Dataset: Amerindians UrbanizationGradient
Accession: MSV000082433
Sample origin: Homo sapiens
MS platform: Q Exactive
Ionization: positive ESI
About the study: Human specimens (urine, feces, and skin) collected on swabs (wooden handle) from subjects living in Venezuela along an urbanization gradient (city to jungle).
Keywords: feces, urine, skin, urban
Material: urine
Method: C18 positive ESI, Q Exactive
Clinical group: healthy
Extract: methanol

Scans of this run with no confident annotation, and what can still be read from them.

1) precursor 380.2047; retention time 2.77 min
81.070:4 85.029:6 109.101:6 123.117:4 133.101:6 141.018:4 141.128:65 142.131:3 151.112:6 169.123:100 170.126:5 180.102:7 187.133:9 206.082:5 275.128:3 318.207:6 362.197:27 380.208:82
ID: Best ion formula, uncertain: C20H30NO6+. This scan alone may not settle the call. Estimated probability 0.55.
Fragment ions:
  380.208 = precursor
  362.197 = C20H28NO5+ (loss of H2O)
  318.207 = C19H28NO3+ (loss of CH2O3)
  206.082 = C11H12NO3+
  187.133 = C10H19O3+
  180.102 = C10H14NO2+
  169.123 = C10H17O2+
  151.112 = C10H15O+
  141.128 = C9H17O+
  133.101 = C10H13+
  123.117 = C9H15+
  109.101 = C8H13+
  85.029 = C4H5O2+

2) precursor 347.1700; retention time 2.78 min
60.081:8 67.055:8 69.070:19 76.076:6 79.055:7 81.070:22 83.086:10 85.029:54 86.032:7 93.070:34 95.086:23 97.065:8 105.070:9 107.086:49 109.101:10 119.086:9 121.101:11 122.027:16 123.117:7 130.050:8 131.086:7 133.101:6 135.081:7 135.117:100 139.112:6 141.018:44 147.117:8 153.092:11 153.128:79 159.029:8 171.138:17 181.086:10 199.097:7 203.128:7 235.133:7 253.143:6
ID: Likely formula C16H26O8 ([M+H]+, ion C16H27O8+). Estimated probability 0.78.
Fragment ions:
  253.143 = C14H21O4+ (loss of C2H6O4)
  235.133 = C14H19O3+
  203.128 = C10H19O4+
  199.097 = C10H15O4+
  181.086 = C10H13O3+
  171.138 = C10H19O2+
  159.029 = C6H7O5+
  153.128 = C10H17O+
  153.092 = C9H13O2+
  147.117 = C11H15+
  141.018 = C6H5O4+
  139.112 = C9H15O+
  135.117 = C10H15+
  135.081 = C9H11O+
  133.101 = C10H13+
  131.086 = C10H11+
  123.117 = C9H15+
  121.101 = C9H13+
  119.086 = C9H11+
  109.101 = C8H13+
  107.086 = C8H11+
  105.070 = C8H9+
  97.065 = C6H9O+
  95.086 = C7H11+
  93.070 = C7H9+
  85.029 = C4H5O2+
  83.086 = C6H11+
  81.070 = C6H9+
  79.055 = C6H7+
  69.070 = C5H9+
  67.055 = C5H7+

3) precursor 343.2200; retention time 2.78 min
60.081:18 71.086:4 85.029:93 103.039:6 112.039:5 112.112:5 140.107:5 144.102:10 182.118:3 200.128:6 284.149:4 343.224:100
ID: Likely formula C17H30N2O5 ([M+H]+, ion C17H31N2O5+). Estimated probability 0.74.
Fragment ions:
  343.224 = precursor
  284.149 = C14H22NO5+ (loss of C3H9N)
  200.128 = C10H18NO3+
  144.102 = C7H14NO2+
  140.107 = C8H14NO+
  112.112 = C7H14N+
  112.039 = C5H6NO2+
  103.039 = C4H7O3+
  85.029 = C4H5O2+
  60.081 = C3H10N+

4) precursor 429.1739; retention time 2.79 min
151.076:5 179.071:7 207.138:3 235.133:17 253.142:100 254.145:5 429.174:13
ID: Likely formula C18H30O10 ([M+Na]+, ion C18H30NaO10+). This scan alone may not settle the call. Estimated probability 0.83.
Fragment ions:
  429.174 = precursor
  253.142 = C12H22NaO4+
  235.133 = C14H19O3+
  179.071 = C10H11O3+
  151.076 = C9H11O2+

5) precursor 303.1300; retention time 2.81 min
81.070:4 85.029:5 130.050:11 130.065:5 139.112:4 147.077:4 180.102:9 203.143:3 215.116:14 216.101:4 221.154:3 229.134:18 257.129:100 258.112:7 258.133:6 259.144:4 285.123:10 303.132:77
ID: Best ion formula, uncertain: C14H20N2NaO4+. This ion alone may not settle the call.

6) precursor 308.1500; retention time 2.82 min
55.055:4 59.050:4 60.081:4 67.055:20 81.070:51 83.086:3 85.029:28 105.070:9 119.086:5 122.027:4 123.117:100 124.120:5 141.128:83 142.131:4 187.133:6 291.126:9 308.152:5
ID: Formula candidates: C16H22NO5+ (86% of fragment height). If right, neutral C16H18O5, [M+NH4]+. Under C16H22NO5+: fragments: 187.133 C10H19O3+, 141.128 C9H17O+, 123.117 C9H15+, 119.086 C9H11+, 105.070 C8H9+, 85.029 C4H5O2+, 81.070 C6H9+, 67.055 C5H7+.

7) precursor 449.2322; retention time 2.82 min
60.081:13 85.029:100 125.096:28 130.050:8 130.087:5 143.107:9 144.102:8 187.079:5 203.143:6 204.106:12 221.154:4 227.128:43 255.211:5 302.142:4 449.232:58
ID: Likely formula C20H36N2O7S ([M+H]+, ion C20H37N2O7S+). Estimated probability 0.83.
Fragment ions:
  449.232 = precursor
  302.142 = C14H24NO4S+
  255.211 = C19H27+
  227.128 = C12H19O4+
  221.154 = C14H21O2+
  204.106 = C9H18NO2S+
  203.143 = C14H19O+
  187.079 = C9H15O2S+
  144.102 = C7H14NO2+
  143.107 = C8H15O2+
  130.087 = C6H12NO2+
  130.050 = C5H8NO3+
  125.096 = C8H13O+
  85.029 = C4H5O2+
  60.081 = C3H10N+
Candidates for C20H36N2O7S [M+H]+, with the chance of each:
  CCCCCC(CC(=O)OC(CC(=O)[O-])C[N+](C)(C)C)SCC(NC(C)=O)C(=O)O (in silico), p=11%
  something else, p=89%

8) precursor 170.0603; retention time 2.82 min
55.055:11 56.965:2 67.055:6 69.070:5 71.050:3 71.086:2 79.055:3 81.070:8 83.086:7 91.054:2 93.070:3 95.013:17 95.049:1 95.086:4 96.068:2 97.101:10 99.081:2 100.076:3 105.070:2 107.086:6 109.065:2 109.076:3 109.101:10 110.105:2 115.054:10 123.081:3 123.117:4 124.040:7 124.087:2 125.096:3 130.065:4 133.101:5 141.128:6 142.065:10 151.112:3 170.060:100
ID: Best ion formula, uncertain: C11H8NO+. This scan alone may not settle the call.

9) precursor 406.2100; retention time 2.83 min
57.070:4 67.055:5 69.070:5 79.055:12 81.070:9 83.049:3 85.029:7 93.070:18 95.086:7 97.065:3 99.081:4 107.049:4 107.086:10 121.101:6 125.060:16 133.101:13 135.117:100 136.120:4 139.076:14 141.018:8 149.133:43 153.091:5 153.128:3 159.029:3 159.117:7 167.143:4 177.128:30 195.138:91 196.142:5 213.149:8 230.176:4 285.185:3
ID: Best ion formula, uncertain: C18H32NO9+. This scan alone may not settle the call. Estimated probability 0.51.
Fragment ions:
  230.176 = C12H24NO3+
  213.149 = C12H21O3+
  195.138 = C12H19O2+
  177.128 = C12H17O+
  167.143 = C11H19O+
  159.117 = C12H15+
  153.091 = C9H13O2+
  149.133 = C11H17+
  141.018 = C6H5O4+
  139.076 = C8H11O2+
  135.117 = C10H15+
  133.101 = C10H13+
  125.060 = C7H9O2+
  121.101 = C9H13+
  107.086 = C8H11+
  99.081 = C6H11O+
  95.086 = C7H11+
  93.070 = C7H9+
  85.029 = C4H5O2+
  81.070 = C6H9+
  79.055 = C6H7+
  69.070 = C5H9+
  67.055 = C5H7+
  57.070 = C4H9+

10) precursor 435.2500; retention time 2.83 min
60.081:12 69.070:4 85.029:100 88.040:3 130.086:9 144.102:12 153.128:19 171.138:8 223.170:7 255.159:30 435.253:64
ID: Best ion formula, uncertain: C24H31N6O2+. This ion alone may not settle the call. Estimated probability 0.51.
Fragment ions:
  435.253 = precursor
  255.159 = C15H19N4+
  223.170 = C14H23O2+
  171.138 = C10H19O2+
  153.128 = C10H17O+
  144.102 = C7H14NO2+
  130.086 = C6H12NO2+
  85.029 = C4H5O2+
  69.070 = C5H9+
  60.081 = C3H10N+

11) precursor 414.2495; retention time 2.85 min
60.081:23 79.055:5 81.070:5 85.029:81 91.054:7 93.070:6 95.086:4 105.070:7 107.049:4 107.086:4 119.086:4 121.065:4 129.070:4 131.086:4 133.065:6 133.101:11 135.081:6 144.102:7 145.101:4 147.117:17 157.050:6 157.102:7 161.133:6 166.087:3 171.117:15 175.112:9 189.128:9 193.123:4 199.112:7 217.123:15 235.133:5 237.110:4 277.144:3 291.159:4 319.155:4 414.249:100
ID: Tentatively the lipid CAR 14:3;O3 (C21H35NO7, [M+H]+). Estimated probability 0.54.
Fragment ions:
  414.249 = precursor
  319.155 = C18H23O5+ (loss of C3H13NO2)
  235.133 = C14H19O3+
  217.123 = C14H17O2+
  199.112 = C14H15O+
  193.123 = C12H17O2+
  189.128 = C13H17O+
  175.112 = C12H15O+
  171.117 = C13H15+
  166.087 = C9H12NO2+
  161.133 = C12H17+
  157.102 = C12H13+
  157.050 = C7H9O4+
  147.117 = C11H15+
  145.101 = C11H13+
  144.102 = C7H14NO2+
  135.081 = C9H11O+
  133.101 = C10H13+
  133.065 = C9H9O+
  131.086 = C10H11+
  129.070 = C10H9+
  121.065 = C8H9O+
  119.086 = C9H11+
  107.086 = C8H11+
  107.049 = C7H7O+
  105.070 = C8H9+
  95.086 = C7H11+
  93.070 = C7H9+
  91.054 = C7H7+
  85.029 = C4H5O2+
  81.070 = C6H9+
  79.055 = C6H7+
  60.081 = C3H10N+

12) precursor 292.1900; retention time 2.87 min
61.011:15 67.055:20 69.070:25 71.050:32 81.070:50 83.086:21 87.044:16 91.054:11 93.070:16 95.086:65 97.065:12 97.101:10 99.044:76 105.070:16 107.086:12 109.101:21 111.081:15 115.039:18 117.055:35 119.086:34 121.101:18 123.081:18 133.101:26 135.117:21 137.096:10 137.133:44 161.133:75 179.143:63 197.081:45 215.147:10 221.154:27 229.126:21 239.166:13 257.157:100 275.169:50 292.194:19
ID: Low-mass fragments fit 161.133 C12H17+, 137.133 C10H17+, 137.096 C9H13O+, 135.117 C10H15+, 133.101 C10H13+, 121.101 C9H13+, 119.086 C9H11+, 117.055 C5H9O3+, 115.039 C5H7O3+, 109.101 C8H13+, 107.086 C8H11+, 105.070 C8H9+, 97.101 C7H13+, 95.086 C7H11+, 93.070 C7H9+, 91.054 C7H7+, 87.044 C4H7O2+, 83.086 C6H11+, 81.070 C6H9+, 71.050 C4H7O+, 69.070 C5H9+, 67.055 C5H7+.

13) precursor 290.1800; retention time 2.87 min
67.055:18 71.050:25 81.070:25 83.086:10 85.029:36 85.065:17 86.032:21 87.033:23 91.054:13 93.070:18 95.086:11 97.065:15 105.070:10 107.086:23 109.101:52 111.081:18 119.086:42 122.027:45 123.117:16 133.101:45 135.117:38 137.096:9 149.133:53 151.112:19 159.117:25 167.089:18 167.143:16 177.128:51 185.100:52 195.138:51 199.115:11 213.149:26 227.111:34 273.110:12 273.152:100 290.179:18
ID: Best ion formula, uncertain: C14H28NO3S+. Estimated probability 0.77.
Fragment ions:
  290.179 = precursor
  273.152 = C14H25O3S+ (loss of NH3)
  227.111 = C12H19O2S+ (loss of C2H9NO)
  213.149 = C12H21O3+ (loss of C2H7NS)
  199.115 = C11H19OS+ (loss of C3H9NO2)
  195.138 = C12H19O2+ (loss of C2H9NOS)
  185.100 = C10H17OS+
  177.128 = C12H17O+
  167.143 = C11H19O+
  159.117 = C12H15+
  151.112 = C10H15O+
  149.133 = C11H17+
  137.096 = C9H13O+
  135.117 = C10H15+
  133.101 = C10H13+
  123.117 = C9H15+
  122.027 = C3H8NO2S+
  119.086 = C9H11+
  111.081 = C7H11O+
  109.101 = C8H13+
  107.086 = C8H11+
  105.070 = C8H9+
  97.065 = C6H9O+
  95.086 = C7H11+
  93.070 = C7H9+
  91.054 = C7H7+
  85.065 = C5H9O+
  85.029 = C4H5O2+
  83.086 = C6H11+
  81.070 = C6H9+
  71.050 = C4H7O+
  67.055 = C5H7+

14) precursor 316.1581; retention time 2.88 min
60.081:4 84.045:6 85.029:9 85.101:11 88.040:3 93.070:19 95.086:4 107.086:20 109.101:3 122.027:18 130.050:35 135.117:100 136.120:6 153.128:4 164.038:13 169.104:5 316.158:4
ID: Best ion formula, uncertain: C15H26NO4S+. This scan alone may not settle the call. Estimated probability 0.73.
Fragment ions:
  316.158 = precursor
  169.104 = C10H17S+
  164.038 = C5H10NO3S+
  135.117 = C10H15+
  130.050 = C5H8NO3+
  122.027 = C3H8NO2S+
  107.086 = C8H11+
  93.070 = C7H9+
  85.101 = C6H13+
  85.029 = C4H5O2+
  84.045 = C4H6NO+
  60.081 = C3H10N+

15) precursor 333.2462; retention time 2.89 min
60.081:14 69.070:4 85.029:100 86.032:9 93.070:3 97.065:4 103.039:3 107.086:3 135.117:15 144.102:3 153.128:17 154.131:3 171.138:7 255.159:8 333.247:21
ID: Low-mass fragments fit 85.029 C4H5O2+, 60.081 C3H10N+.

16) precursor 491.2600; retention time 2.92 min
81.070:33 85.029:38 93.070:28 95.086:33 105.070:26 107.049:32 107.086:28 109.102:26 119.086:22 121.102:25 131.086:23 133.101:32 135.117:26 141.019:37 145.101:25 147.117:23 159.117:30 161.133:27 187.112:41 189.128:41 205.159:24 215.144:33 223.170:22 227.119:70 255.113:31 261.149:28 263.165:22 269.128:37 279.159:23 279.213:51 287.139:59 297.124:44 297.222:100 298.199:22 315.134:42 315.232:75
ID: Low-mass fragments fit 161.133 C12H17+, 159.117 C12H15+, 147.117 C11H15+, 145.101 C11H13+, 135.117 C10H15+, 133.101 C10H13+, 131.086 C10H11+, 121.102 C9H13+, 119.086 C9H11+, 109.102 C8H13+, 107.086 C8H11+, 105.070 C8H9+, 95.086 C7H11+, 93.070 C7H9+, 85.029 C4H5O2+, 81.070 C6H9+.
